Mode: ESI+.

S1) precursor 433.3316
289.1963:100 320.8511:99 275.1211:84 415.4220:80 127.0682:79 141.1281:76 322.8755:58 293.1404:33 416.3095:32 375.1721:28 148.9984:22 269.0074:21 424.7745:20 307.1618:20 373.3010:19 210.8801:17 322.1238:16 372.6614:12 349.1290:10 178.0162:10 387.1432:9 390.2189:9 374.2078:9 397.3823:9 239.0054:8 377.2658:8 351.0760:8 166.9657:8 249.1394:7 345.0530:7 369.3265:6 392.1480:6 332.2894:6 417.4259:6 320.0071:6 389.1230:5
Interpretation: Tentative composition C27H45O4+. This scan alone may not settle the call. Much of the strong signal is not assigned to this ion. Observed at 4978 s.

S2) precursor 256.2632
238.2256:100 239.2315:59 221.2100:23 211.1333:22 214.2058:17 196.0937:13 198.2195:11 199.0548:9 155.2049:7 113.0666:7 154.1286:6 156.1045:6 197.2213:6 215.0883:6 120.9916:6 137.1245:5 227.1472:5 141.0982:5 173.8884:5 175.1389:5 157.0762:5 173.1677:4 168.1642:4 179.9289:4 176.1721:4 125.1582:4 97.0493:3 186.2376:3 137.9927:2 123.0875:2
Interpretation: Tentative composition C16H34NO+. Much of the strong signal is not assigned to this ion. Observed at 4996 s.

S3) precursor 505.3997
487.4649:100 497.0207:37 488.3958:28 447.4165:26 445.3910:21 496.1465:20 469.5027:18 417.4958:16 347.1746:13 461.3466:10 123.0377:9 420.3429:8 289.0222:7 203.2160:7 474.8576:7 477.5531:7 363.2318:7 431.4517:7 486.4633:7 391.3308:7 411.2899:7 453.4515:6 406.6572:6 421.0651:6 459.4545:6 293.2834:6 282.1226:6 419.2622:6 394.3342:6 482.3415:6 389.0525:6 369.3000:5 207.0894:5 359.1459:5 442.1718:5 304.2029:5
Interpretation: Tentative composition C30H53N2O4+. This scan alone may not settle the call. Much of the strong signal is not assigned to this ion. Observed at 5010 s.

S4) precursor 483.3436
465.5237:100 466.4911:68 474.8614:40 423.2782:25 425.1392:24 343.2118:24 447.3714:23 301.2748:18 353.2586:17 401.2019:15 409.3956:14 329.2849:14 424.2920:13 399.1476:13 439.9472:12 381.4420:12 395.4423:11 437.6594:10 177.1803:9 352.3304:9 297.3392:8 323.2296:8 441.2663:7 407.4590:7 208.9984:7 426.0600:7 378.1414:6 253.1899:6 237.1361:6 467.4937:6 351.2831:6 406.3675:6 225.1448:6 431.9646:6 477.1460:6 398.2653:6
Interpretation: Tentative composition C29H48NaO4+. This ion alone may not settle the call. Observed at 5002 s.

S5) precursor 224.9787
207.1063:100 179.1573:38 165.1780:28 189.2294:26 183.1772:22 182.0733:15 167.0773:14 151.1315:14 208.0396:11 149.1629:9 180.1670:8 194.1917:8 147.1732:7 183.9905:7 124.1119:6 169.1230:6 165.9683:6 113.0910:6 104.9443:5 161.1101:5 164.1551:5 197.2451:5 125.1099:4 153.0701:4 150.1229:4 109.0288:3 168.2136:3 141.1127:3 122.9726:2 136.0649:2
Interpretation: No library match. No confident formula. Observed at 4961 s.

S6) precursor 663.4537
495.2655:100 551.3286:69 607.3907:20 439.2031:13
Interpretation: [M+H]+ of C42H63O4P; best candidate, uncertain: Tris(2,4-di-tert-butylphenyl)phosphate, CC(C)(C)c1ccc(OP(=O)(Oc2ccc(C(C)(C)C)cc2C(C)(C)C)Oc2ccc(C(C)(C)C)cc2C(C)(C)C)c(C(C)(C)C)c1. Class: Organic phosphoric acids and derivatives. Confidence 0.54. Observed at 5019 s.
Assigned peaks: 439.2031 C26H32O4P+; 495.2655 C30H40O4P+; 551.3286 C34H48O4P+; 607.3907 C38H56O4P+
Ranked candidates for C42H63O4P [M+H]+: Tris(2,4-di-tert-butylphenyl)phosphate, CC(C)(C)c1ccc(OP(=O)(Oc2ccc(C(C)(C)C)cc2C(C)(C)C)Oc2ccc(C(C)(C)C)cc2C(C)(C)C)c(C(C)(C)C)c1 54%; tris(3,5-ditert-butylphenyl) phosphate, CC(C)(C)c1cc(OP(=O)(Oc2cc(C(C)(C)C)cc(C(C)(C)C)c2)Oc2cc(C(C)(C)C)cc(C(C)(C)C)c2)cc(C(C)(C)C)c1 4%; something else 42%

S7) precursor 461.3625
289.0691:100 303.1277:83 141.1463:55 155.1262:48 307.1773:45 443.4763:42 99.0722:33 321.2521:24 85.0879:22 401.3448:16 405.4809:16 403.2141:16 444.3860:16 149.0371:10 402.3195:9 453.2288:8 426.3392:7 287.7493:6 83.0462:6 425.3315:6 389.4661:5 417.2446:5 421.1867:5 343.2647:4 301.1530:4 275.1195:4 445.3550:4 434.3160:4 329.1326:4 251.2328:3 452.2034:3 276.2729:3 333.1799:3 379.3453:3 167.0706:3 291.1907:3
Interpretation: Tentative composition C29H49O4+. This scan alone may not settle the call. Much of the strong signal is not assigned to this ion. Observed at 4987 s.

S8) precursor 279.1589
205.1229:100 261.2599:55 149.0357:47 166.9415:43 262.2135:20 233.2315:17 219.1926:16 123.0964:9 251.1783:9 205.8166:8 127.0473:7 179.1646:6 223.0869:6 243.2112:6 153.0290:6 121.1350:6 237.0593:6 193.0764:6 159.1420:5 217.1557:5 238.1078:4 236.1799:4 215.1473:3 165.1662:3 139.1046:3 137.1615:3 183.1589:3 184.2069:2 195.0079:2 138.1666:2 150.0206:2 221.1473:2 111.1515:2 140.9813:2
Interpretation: Tentative composition C16H23O4+. Much of the strong signal is not assigned to this ion. Observed at 4966 s.

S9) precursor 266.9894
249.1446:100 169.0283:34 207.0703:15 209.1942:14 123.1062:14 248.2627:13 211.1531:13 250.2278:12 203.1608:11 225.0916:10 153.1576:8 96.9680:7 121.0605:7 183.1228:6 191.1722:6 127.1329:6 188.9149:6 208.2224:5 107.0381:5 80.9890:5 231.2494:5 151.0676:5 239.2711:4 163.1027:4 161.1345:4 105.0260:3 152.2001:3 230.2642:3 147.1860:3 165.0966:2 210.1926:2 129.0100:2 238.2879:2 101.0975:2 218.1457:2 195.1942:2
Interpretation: Likely inorganic or metal-containing ion. This scan alone may not settle the call. Confidence 0.78. Observed at 4983 s.

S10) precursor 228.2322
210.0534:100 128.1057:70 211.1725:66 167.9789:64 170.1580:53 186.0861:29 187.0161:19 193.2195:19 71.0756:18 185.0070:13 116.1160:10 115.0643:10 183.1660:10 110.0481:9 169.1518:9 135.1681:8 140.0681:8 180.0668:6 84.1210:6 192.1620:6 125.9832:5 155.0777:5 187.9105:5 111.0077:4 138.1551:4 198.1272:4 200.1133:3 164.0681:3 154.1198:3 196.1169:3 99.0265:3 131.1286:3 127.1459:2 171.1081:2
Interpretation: Tentative composition C14H30NO+. This scan alone may not settle the call. Much of the strong signal is not assigned to this ion. Observed at 4997 s.

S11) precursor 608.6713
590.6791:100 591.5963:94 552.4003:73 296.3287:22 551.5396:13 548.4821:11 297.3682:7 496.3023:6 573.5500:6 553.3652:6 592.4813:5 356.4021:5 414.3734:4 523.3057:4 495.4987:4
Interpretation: Likely inorganic or metal-containing ion. Confidence 0.80. Observed at 4980 s.

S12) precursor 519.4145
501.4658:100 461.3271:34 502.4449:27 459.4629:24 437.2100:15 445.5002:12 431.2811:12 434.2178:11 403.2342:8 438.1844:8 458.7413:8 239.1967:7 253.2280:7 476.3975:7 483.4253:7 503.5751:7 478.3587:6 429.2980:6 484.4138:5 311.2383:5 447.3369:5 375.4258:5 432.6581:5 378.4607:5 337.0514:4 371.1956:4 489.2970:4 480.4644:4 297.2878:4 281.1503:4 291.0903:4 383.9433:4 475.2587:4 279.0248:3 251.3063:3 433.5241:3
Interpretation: Tentative composition C31H55N2O4+. This scan alone may not settle the call. Much of the strong signal is not assigned to this ion. Observed at 5024 s.

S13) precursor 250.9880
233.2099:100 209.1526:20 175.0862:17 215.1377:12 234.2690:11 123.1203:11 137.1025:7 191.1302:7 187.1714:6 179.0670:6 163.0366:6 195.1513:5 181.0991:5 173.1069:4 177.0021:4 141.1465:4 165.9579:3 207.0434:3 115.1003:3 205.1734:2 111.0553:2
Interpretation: Likely inorganic or metal-containing ion. This scan alone may not settle the call. Confidence 0.78. Observed at 5004 s.

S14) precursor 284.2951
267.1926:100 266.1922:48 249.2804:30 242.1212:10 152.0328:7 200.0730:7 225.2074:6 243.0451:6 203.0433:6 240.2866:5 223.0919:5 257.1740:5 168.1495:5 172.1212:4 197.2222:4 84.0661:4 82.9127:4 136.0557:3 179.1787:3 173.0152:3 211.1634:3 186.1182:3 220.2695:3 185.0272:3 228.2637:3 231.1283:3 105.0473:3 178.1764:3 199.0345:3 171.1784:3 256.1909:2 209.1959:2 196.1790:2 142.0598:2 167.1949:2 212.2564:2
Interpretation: Tentative composition C18H38NO+. This scan alone may not settle the call. Much of the strong signal is not assigned to this ion. Observed at 4970 s.

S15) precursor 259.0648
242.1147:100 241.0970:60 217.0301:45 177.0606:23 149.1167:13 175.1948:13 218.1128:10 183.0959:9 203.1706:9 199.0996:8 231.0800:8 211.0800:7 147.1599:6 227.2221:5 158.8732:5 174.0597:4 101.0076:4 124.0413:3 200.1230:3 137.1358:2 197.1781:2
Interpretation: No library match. No confident formula. Observed at 4993 s.

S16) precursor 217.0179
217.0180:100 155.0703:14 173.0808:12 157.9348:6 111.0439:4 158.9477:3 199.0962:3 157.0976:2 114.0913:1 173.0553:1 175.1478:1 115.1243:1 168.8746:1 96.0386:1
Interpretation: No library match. No confident formula. By mass alone: 111.0439 C6H7O2+. Observed at 4993 s.

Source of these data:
Organism: Homo sapiens
Mass spectrometer: LTQ Orbitrap Velos
Run details: material: Calu-3 2B4 cells; method: lipidomics, positive mode; treatment: MERS-CoV delta35 mutant infection; time: 12 hours
Dataset: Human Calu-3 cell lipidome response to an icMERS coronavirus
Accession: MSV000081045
